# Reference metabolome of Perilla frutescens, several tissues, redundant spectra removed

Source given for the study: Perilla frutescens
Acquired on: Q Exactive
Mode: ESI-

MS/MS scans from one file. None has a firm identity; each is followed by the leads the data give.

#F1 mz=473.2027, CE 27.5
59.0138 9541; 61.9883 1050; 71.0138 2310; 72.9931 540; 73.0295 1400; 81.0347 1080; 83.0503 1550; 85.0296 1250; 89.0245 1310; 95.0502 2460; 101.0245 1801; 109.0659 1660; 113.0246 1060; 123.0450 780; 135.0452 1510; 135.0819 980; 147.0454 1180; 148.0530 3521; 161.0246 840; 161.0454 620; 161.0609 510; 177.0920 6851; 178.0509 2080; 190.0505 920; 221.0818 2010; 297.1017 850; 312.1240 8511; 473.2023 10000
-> Ion formula probably C22H33O11-.
Peaks: 59.0138 = C2H3O2-; 71.0138 = C3H3O2-; 72.9931 = C2HO3-; 73.0295 = C3H5O2-; 81.0347 = C5H5O-; 83.0503 = C5H7O-; 85.0296 = C4H5O2-; 89.0245 = C3H5O3-; 95.0502 = C6H7O-; 101.0245 = C4H5O3-; 109.0659 = C7H9O-; 113.0246 = C5H5O3-; 123.0450 = C7H7O2-; 135.0452 = C8H7O2-; 135.0819 = C9H11O-; 147.0454 = C9H7O2-; 148.0530 = C9H8O2-•; 161.0246 = C9H5O3-; 161.0454 = C6H9O5-; 161.0609 = C10H9O2-; 177.0920 = C11H13O2-; 221.0818 = C12H13O4-; 473.2023 = C22H33O11- precursor

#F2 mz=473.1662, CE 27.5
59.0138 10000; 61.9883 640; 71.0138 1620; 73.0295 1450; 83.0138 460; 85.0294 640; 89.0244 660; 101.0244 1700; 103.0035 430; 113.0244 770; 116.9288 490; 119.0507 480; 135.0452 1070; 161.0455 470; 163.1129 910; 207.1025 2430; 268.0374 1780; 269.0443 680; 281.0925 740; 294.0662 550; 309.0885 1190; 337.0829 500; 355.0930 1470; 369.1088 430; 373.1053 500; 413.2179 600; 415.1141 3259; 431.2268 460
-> Likely formula C21H30O12 ([M-H]-, ion C21H29O12-).
Peaks: 59.0138 = C2H3O2-; 71.0138 = C3H3O2-; 73.0295 = C3H5O2-; 83.0138 = C4H3O2-; 85.0294 = C4H5O2-; 89.0244 = C3H5O3-; 101.0244 = C4H5O3-; 103.0035 = C3H3O4-; 113.0244 = C5H5O3-; 119.0507 = C8H7O-; 135.0452 = C8H7O2-; 161.0455 = C6H9O5-; 163.1129 = C11H15O-; 207.1025 = C12H15O3-

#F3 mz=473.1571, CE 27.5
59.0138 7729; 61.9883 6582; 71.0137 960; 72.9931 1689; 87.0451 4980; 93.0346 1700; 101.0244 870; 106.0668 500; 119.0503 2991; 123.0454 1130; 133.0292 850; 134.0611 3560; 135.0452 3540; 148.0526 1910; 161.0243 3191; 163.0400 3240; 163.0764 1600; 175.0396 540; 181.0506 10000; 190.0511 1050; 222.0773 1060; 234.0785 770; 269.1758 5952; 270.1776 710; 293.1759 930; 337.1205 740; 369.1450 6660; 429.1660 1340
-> Small ions: 134.0611 C8H8NO-, 123.0454 C7H7O2-, 101.0244 C4H5O3-, 93.0346 C6H5O-, 87.0451 C4H7O2-, 72.9931 C2HO3-, 71.0137 C3H3O2-, 59.0138 C2H3O2-.

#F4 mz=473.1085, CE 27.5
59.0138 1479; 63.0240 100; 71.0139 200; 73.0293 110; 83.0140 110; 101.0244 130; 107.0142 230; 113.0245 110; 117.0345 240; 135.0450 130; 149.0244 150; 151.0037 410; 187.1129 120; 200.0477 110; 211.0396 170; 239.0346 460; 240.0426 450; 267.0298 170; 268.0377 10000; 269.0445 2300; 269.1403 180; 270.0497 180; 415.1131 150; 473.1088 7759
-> [M-H]- of C23H22O11; probably Apigenin 7-O-(6''-O-acetylglucoside), CC(=O)OCC1OC(Oc2cc(O)c3c(=O)cc(-c4ccc(O)cc4)oc3c2)C(O)C(O)C1O or a near isomer. Class: Flavonoids.
Structure candidates for C23H22O11 [M-H]-, most likely first: CC(=O)OCC1OC(Oc2ccc(-c3cc(=O)c4c(O)cc(O)cc4o3)cc2)C(O)C(O)C1O (in silico) (9%); Apigenin 7-O-(6''-O-acetylglucoside), CC(=O)OCC1OC(Oc2cc(O)c3c(=O)cc(-c4ccc(O)cc4)oc3c2)C(O)C(O)C1O (8%); none of these (83%)
Peaks: 59.0138 = C2H3O2-; 268.0377 = C15H8O5-•; 473.1088 = C23H21O11- precursor

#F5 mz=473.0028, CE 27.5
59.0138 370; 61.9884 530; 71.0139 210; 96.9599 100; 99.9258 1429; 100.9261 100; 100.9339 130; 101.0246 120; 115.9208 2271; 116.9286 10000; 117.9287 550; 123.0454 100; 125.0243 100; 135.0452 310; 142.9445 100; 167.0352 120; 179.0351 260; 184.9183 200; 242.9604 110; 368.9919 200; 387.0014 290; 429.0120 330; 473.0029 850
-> Likely inorganic or metal-containing ion.

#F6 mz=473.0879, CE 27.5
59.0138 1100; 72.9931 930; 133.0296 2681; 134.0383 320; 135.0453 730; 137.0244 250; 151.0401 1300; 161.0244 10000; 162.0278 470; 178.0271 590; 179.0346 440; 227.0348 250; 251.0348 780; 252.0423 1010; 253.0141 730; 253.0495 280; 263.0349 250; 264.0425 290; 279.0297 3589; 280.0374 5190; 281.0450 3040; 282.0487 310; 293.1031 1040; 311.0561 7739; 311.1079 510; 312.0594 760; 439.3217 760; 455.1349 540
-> Ion formula probably C26H17O9-.
Peaks: 59.0138 = C2H3O2-; 72.9931 = C2HO3-; 133.0296 = C8H5O2-; 135.0453 = C8H7O2-; 151.0401 = C8H7O3-; 161.0244 = C9H5O3-; 179.0346 = C9H7O4-; 311.0561 = C17H11O6- (loss of C9H6O3); 311.1079 = C22H15O2- (loss of C4H2O7)

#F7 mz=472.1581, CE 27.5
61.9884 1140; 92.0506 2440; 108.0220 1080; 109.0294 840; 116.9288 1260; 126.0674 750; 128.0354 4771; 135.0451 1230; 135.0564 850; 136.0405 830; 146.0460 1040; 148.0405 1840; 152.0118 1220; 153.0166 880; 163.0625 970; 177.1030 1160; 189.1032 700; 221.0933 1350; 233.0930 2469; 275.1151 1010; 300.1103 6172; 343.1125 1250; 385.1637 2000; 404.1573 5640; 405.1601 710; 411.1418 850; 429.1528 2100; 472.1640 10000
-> Mass differences fit HNCO to 429.1528. Small ions: 163.0625 C7H7N4O-, 146.0460 C5H8NO4-, 135.0564 C7H7N2O-, 128.0354 C5H6NO3-, 126.0674 C5H8N3O-, 109.0294 C6H5O2-, 92.0506 C6H6N-. Tentative formulas, best first: C20H22N7O7- 0.12.

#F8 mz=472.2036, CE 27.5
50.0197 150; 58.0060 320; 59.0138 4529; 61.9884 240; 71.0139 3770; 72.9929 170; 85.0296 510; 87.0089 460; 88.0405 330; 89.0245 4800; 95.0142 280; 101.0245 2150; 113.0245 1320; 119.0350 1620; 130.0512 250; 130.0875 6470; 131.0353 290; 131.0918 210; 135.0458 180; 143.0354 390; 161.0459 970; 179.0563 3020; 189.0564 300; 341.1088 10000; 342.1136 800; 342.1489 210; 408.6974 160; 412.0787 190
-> Small ions: 161.0459 C6H9O5-, 130.0875 C6H12NO2-, 119.0350 C4H7O4-, 113.0245 C5H5O3-, 101.0245 C4H5O3-, 89.0245 C3H5O3-, 85.0296 C4H5O2-, 71.0139 C3H3O2-, 59.0138 C2H3O2-.

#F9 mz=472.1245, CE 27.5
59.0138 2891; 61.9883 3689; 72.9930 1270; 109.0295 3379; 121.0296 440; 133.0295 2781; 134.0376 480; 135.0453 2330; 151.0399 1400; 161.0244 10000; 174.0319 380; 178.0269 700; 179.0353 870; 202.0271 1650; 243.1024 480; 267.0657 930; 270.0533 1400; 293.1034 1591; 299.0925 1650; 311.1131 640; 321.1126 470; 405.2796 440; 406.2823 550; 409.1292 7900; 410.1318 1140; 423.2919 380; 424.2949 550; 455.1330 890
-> Tentative formulas, best first: C23H22NO10- 0.59. Assuming C23H22NO10-: fragment formulas: 299.0925 C17H15O5-, 293.1034 C15H17O6-, 243.1024 C15H15O3-, 179.0353 C9H7O4-, 161.0244 C9H5O3-, 151.0399 C8H7O3-, 135.0453 C8H7O2-, 133.0295 C8H5O2-, 121.0296 C7H5O2-, 109.0295 C6H5O2-, 72.9930 C2HO3-, 59.0138 C2H3O2-.

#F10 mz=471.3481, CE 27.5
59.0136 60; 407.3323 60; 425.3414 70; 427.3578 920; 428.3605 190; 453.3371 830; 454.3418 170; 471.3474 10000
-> The ion is C30H47O4-.

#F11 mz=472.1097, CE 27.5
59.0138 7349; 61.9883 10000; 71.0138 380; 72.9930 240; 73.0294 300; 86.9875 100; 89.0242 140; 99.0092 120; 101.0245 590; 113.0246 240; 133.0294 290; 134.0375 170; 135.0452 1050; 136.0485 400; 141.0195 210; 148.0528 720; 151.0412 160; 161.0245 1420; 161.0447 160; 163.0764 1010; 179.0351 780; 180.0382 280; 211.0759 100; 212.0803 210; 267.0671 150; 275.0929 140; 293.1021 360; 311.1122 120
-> Small ions: 101.0245 C4H5O3-, 59.0138 C2H3O2-.

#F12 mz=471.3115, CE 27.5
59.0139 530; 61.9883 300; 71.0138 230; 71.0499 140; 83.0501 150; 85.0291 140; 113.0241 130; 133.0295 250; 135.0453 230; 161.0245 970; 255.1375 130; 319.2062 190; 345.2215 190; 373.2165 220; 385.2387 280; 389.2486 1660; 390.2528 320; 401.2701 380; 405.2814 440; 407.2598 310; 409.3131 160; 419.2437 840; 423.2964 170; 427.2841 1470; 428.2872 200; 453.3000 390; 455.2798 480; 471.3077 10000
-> Small ions: 83.0501 C5H7O-, 71.0499 C4H7O-, 71.0138 C3H3O2-, 59.0139 C2H3O2-.

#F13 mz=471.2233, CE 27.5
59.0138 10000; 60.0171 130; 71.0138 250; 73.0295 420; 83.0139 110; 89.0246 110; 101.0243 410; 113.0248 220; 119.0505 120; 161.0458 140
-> Tentative formulas, best first: C23H35O10- 0.88. The first would be C23H36O10 as [M-H]-. Assuming C23H35O10-: main product ions: 101.0243 C4H5O3-, 73.0295 C3H5O2-, 59.0138 C2H3O2-.

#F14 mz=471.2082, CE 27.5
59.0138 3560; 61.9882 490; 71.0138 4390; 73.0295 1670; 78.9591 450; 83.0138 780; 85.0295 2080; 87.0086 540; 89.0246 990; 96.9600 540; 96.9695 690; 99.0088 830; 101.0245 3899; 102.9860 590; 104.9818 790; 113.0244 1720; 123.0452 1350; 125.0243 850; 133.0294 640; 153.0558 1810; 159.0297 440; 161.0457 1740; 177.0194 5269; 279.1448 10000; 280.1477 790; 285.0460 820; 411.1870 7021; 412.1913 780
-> Likely formula C17H32O11 ([M+CH3COO]-, ion C19H35O13-). Class: Fatty Acyls.
Peaks: 59.0138 = C2H3O2-; 71.0138 = C3H3O2-; 73.0295 = C3H5O2-; 83.0138 = C4H3O2-; 85.0295 = C4H5O2-; 87.0086 = C3H3O3-; 89.0246 = C3H5O3-; 99.0088 = C4H3O3-; 101.0245 = C4H5O3-; 113.0244 = C5H5O3-; 123.0452 = C7H7O2-; 125.0243 = C6H5O3-; 133.0294 = C8H5O2-; 153.0558 = C8H9O3-; 159.0297 = C6H7O5-; 161.0457 = C6H9O5-; 177.0194 = C9H5O4-; 279.1448 = C12H23O7- (loss of C7H12O6); 411.1870 = C17H31O11- (loss of C2H4O2)

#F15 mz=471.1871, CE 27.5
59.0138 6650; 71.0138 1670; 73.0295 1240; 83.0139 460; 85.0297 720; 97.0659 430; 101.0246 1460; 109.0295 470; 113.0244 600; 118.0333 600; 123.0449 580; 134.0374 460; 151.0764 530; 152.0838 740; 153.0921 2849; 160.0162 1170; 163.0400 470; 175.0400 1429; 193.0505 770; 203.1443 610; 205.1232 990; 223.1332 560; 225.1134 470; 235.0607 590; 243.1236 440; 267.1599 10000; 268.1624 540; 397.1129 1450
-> Likely formula C22H32O11 ([M-H]-, ion C22H31O11-).
Peaks: 59.0138 = C2H3O2-; 71.0138 = C3H3O2-; 73.0295 = C3H5O2-; 83.0139 = C4H3O2-; 85.0297 = C4H5O2-; 97.0659 = C6H9O-; 101.0246 = C4H5O3-; 109.0295 = C6H5O2-; 113.0244 = C5H5O3-; 123.0449 = C7H7O2-; 151.0764 = C9H11O2-; 153.0921 = C9H13O2-; 163.0400 = C9H7O3-; 175.0400 = C10H7O3-; 193.0505 = C10H9O4-; 203.1443 = C14H19O-; 205.1232 = C13H17O2-; 225.1134 = C12H17O4-; 243.1236 = C12H19O5-; 267.1599 = C15H23O4-
